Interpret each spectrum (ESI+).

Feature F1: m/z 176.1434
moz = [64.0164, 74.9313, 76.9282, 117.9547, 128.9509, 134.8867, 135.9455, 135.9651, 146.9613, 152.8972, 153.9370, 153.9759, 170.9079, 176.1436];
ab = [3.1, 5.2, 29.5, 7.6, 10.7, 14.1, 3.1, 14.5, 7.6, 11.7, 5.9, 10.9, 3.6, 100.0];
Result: Tentative composition C12H18N+. Another ion of the same compound would help confirm this. Retention 104 s.

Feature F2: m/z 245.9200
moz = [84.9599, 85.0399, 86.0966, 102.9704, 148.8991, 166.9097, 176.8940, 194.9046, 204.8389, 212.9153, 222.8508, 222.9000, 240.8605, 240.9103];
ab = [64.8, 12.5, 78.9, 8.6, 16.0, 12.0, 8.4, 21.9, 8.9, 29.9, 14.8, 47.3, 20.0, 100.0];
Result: Likely inorganic or metal-containing ion. Estimated probability 0.80. Retention 98 s.

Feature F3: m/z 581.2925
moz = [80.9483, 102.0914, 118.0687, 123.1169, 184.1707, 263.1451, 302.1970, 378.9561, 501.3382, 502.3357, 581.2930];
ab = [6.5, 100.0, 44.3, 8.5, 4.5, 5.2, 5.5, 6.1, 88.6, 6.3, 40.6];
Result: Neutral losses: SO3 to 501.3382. Fragments with one fitting formula: 123.1169 C9H15+. No confident formula. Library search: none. Retention 103 s.

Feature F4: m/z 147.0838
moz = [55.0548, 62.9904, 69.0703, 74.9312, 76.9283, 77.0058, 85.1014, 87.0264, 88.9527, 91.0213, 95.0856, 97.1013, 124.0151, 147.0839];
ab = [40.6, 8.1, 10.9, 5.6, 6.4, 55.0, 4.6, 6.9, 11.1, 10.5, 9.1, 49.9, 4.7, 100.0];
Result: Neutral losses: C4H8 to 91.0213. Ranked ion formulas (unconfirmed): C7H15OS+ (score 0.87, explains 75%). Top candidate: [M+H]+ of C7H14OS. Assuming C7H15OS+: peaks explained: 97.1013 C7H13+, 95.0856 C7H11+, 91.0213 C3H7OS+, 87.0264 C4H7S+, 85.1014 C6H13+, 77.0058 C2H5OS+, 69.0703 C5H9+, 62.9904 CH3OS+, 55.0548 C4H7+. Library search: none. Retention 106 s.

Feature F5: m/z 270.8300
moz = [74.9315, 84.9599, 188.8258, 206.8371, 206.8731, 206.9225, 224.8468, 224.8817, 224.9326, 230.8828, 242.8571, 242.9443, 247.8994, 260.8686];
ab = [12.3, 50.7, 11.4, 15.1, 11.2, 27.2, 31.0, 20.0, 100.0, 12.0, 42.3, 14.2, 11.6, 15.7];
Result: Likely inorganic or metal-containing ion. Estimated probability 0.80. Retention 96 s.

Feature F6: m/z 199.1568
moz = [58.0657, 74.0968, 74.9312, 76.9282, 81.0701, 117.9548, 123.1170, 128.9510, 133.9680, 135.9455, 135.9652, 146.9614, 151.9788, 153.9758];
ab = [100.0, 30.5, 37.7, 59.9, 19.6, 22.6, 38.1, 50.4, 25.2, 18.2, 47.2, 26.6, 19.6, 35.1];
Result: Tentative composition C9H19N4O+. The call may need more than this one scan. Much of the strong signal is not assigned to this ion. Retention 99 s.

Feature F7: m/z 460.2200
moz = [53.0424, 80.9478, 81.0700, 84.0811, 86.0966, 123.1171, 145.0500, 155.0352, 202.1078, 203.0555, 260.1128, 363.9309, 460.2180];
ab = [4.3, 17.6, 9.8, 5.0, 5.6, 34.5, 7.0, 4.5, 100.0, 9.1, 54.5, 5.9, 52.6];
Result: Tentative composition C21H34NO10+. Estimated probability 0.58. Retention 101 s.
Chance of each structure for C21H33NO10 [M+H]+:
  CC1(C)CC(OC(=O)CCC(=O)O)CC(C)(C)N1CCOC(=O)CCC(=O)OCC(=O)O (in silico) 0.11
  not listed 0.89
Fragment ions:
  460.2180 C21H34NO10+ precursor
  260.1128 C11H18NO6+
  203.0555 C8H11O6+
  202.1078 C9H16NO4+
  145.0500 C6H9O4+
  123.1171 C9H15+
  86.0966 C5H12N+
  84.0811 C5H10N+
  81.0700 C6H9+

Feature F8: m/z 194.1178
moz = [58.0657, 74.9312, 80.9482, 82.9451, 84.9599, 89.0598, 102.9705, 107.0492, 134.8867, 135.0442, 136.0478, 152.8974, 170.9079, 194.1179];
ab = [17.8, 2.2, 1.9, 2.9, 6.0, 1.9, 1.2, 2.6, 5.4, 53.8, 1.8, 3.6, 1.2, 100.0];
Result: [M]+ of C11H16NO2; best candidate, uncertain: (4-carboxyphenyl)methyl-trimethylazanium, C[N+](C)(C)Cc1ccc(C(=O)O)cc1. Estimated probability 0.50. Retention 94 s.
Chance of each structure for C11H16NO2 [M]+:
  (4-carboxyphenyl)methyl-trimethylazanium, C[N+](C)(C)Cc1ccc(C(=O)O)cc1 0.50
  (3-carboxyphenyl)methyl-trimethylazanium, C[N+](C)(C)Cc1cccc(C(=O)O)c1 0.05
  not listed 0.45
Fragment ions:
  194.1179 C11H16NO2+ precursor
  135.0442 C8H7O2+ (C3H9N lost)
  107.0492 C7H7O+ (C4H9NO lost)
  58.0657 C3H8N+

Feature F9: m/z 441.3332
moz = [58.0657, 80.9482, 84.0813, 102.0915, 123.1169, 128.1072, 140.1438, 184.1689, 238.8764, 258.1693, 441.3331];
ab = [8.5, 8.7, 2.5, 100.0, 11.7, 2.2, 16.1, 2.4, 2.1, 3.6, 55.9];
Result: Ion C24H45N2O5+, likely [M+H]+ of C24H44N2O5; structure open. Estimated probability 0.90. Retention 99 s.
Fragment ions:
  441.3331 C24H45N2O5+ precursor
  140.1438 C9H18N+
  123.1169 C9H15+
  102.0915 C5H12NO+
  58.0657 C3H8N+

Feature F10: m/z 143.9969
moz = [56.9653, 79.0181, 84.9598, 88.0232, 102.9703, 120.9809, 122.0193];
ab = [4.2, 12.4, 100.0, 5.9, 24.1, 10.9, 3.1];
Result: Likely inorganic or metal-containing ion. Estimated probability 0.80. Retention 106 s.

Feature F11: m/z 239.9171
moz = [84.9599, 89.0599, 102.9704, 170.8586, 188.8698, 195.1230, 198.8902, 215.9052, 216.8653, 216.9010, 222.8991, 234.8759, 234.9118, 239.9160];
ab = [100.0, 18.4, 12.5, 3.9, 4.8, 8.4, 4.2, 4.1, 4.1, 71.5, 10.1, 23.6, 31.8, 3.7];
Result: Likely inorganic or metal-containing ion. Estimated probability 0.80. Retention 95 s.

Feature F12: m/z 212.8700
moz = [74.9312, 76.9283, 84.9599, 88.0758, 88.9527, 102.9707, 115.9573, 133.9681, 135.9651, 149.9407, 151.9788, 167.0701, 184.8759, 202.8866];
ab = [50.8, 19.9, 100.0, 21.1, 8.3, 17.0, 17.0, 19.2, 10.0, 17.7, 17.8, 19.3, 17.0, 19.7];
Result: Likely inorganic or metal-containing ion. Estimated probability 0.80. Retention 95 s.

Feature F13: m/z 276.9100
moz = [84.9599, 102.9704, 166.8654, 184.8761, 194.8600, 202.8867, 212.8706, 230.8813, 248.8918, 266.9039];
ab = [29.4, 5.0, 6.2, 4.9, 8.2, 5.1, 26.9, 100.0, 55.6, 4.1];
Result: Likely inorganic or metal-containing ion. Estimated probability 0.80. Retention 104 s.

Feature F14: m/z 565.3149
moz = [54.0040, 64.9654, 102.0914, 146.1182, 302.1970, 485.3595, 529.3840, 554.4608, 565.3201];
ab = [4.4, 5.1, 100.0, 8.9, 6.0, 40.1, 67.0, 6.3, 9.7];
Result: Neutral losses: SO3 to 485.3595. Fragments with one fitting formula: 146.1182 C7H16NO2+. No confident formula. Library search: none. Retention 103 s.

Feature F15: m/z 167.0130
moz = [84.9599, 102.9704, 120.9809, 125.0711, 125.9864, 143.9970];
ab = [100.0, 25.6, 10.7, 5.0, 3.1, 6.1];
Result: Likely calcium adduct ion: CaC5H7N2O2+. Estimated probability 0.89. Retention 100 s.

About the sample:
Source given for the study: environmental samples
Mass spectrometer: Q Exactive
Preparation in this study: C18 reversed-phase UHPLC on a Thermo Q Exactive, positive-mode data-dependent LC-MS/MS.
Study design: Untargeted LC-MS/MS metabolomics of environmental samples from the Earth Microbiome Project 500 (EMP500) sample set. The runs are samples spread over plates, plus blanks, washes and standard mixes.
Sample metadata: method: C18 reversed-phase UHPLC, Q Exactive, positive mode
Data set: EMP 500 Metabolomics
Keywords: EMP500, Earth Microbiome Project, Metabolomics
